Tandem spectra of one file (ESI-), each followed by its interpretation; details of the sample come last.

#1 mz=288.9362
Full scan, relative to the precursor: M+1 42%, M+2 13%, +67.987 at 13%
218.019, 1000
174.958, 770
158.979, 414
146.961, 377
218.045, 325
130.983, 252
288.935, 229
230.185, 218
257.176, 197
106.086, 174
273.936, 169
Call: Likely inorganic or metal-containing ion. A better scan would help confirm this. RT 59 s. Collision energy 40.

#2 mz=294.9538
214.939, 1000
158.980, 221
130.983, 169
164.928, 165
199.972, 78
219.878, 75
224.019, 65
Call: Likely inorganic or metal-containing ion. The spectrum may be mixed. RT 59 s. Collision energy 40.

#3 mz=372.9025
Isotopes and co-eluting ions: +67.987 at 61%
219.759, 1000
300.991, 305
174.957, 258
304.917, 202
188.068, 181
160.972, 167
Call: Likely inorganic or metal-containing ion. RT 59 s. Collision energy 40.

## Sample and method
Organism: Triticum aestivum
MS platform: Thermo Q Exactive HF-X Orbitrap
Study design: Two high-quality wheat cultivars with different processing quality were compared by untargeted metabolomics of mature grains. The design compares cultivar ZM7698 with ZM22 (the control), with six replicates each, in positive and negative ionisation modes.
Sample metadata: method: negative polarity, C18; extract: 80% methanol; material: grain; strain: Zhengmai 7698; sample source: wheat grains
Dataset: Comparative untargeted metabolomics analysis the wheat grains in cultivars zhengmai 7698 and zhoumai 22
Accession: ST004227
